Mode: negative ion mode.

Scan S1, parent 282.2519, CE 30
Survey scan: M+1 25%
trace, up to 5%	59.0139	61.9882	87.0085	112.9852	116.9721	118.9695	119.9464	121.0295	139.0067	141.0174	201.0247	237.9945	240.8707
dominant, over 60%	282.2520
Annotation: Unassigned. Observed at 22.6 min.

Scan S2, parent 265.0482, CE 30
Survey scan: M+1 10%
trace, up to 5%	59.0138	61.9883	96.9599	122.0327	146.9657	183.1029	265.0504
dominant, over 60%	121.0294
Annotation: Candidate ion formulas, none certain: C9H14O7P- 0.75. The first would be C9H15O7P as [M-H]-. Observed at 22.6 min.

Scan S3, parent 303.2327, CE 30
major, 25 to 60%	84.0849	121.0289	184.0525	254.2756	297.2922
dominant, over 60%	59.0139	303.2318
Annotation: Tentative composition C20H31O2-. The spectrum may be mixed. Observed at 22.6 min.

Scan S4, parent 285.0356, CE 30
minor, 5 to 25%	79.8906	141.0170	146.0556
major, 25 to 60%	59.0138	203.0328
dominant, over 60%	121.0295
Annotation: Candidate ion formulas, none certain: C10H9N2O8- 0.13. The spectrum may be mixed. Observed at 22.7 min.

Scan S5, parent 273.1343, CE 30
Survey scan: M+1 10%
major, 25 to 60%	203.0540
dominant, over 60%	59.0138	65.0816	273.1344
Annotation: Tentative composition C13H21O6-. This scan alone may not settle the call. Observed at 22.6 min.

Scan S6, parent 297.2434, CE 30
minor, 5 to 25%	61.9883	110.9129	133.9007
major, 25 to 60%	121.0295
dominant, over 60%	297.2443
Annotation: Tentative composition C18H33O3-. This scan alone may not settle the call. The spectrum may be mixed. Observed at 22.7 min.

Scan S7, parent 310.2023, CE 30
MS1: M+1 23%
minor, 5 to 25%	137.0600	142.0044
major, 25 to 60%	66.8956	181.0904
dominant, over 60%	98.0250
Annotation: Tentative composition C17H28NO4-. Confidence 0.64. Observed at 22.7 min.
Fragment ions: 98.0250 C4H4NO2-; 137.0600 C8H9O2-

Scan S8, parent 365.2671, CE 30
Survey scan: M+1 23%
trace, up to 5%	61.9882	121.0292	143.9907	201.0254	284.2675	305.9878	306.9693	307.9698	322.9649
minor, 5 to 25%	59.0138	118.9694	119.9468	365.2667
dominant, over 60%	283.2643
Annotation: Tentative composition C20H38NaO4-. This ion alone may not settle the call. Confidence 0.85. Observed at 22.6 min.
Fragment ions: 59.0138 C2H3O2-; 283.2643 C18H35O2- loss of C2H3NaO2; 365.2667 C20H38NaO4- (precursor)

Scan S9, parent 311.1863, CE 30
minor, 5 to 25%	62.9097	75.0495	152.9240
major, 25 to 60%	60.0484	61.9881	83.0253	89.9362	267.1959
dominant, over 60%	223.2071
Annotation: Tentative composition C17H27O5-. This scan alone may not settle the call. The spectrum may be mixed. Observed at 22.6 min.

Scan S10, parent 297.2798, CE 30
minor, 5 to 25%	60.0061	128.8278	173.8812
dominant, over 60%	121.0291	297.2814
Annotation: Tentative composition C19H37O2-. The spectrum may be mixed. Observed at 22.6 min.

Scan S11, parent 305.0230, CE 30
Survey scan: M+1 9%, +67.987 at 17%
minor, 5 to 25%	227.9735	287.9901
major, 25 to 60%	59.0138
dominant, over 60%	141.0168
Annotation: Likely salt cluster ion: C8H12O8Na3-. Confidence 0.97. Observed at 22.6 min.

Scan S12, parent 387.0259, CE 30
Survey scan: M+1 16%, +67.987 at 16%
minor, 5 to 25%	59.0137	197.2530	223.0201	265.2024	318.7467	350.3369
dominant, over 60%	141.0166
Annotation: Likely salt cluster ion: C10H15O10Na4-. Confidence 0.86. Observed at 22.7 min.

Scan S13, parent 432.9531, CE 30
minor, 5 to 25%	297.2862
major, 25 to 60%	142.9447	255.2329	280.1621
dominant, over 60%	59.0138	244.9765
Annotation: Reads as inorganic or metal-containing ion. This scan alone may not settle the call. Confidence 0.78. The spectrum may be mixed. Observed at 22.7 min.

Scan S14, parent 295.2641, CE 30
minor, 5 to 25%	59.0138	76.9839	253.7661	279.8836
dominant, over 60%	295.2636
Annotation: Tentative composition C19H35O2-. This scan alone may not settle the call. The spectrum may be mixed. Observed at 22.6 min.

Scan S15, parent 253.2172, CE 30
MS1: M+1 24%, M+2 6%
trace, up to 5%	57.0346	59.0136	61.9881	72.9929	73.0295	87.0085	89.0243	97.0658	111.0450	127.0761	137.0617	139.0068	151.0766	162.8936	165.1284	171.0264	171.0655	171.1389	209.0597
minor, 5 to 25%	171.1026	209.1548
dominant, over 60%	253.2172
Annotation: Composition C16H29O2-; not identified further. Observed at 22.6 min.

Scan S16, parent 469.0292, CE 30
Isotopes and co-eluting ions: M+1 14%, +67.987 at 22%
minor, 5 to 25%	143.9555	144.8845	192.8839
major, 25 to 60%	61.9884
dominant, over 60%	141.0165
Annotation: Likely salt cluster ion: C12H18O12Na5-. This scan alone may not settle the call. Confidence 0.90. Observed at 22.6 min.

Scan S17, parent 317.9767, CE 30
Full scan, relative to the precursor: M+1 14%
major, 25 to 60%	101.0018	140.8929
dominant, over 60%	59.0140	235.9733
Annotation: Likely salt cluster ion: C6H11NO8PNaK-. This scan alone may not settle the call. Confidence 0.93. Observed at 22.6 min.

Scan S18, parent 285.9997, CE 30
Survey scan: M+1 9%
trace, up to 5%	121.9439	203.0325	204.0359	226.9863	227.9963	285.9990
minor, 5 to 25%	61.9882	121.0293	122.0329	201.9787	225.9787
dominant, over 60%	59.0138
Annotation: Precursor loses C2H4O2 to 225.9787. Candidate ion formulas, none certain: C7H10Cl2N3O5- 0.19; C6H10ClN3O6P- 0.18. Observed at 22.6 min.

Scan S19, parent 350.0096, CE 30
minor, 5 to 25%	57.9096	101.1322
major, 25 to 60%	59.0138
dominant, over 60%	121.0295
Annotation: Composition C13H10N3O5P2-; not identified further. This scan alone may not settle the call. Confidence 0.90. Observed at 22.6 min.
Fragment ions: 59.0138 C2H3O2-; 121.0295 C7H5O2-

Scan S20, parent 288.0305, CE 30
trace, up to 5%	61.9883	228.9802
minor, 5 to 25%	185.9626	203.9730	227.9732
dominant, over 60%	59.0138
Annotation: Candidate ion formulas, none certain: C7H15NO7PS- 0.11. The spectrum may be mixed. Observed at 22.6 min.

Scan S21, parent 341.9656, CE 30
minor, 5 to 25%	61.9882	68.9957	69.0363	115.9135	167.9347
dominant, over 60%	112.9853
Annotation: Reads as inorganic or metal-containing ion. This scan alone may not settle the call. Confidence 0.78. The spectrum may be mixed. Observed at 22.7 min.

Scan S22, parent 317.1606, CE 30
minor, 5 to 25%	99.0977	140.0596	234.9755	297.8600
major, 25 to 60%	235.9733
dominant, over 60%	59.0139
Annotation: Tentative composition C15H25O7-. This scan alone may not settle the call. Some main peaks are unassigned, so the spectrum may be mixed. The spectrum may be mixed. Observed at 22.6 min.

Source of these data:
Sample origin: Caenorhabditis elegans
Instrument: Thermo Orbitrap ID-X Tribrid
Genotype: osm-8(dr170) mutant
Time: day 1 adult
Medium: NGM plates with OP50, 51 mM NaCl
Method: negative mode lipidomics, C18
Material: whole worms (day 1 adults)
Run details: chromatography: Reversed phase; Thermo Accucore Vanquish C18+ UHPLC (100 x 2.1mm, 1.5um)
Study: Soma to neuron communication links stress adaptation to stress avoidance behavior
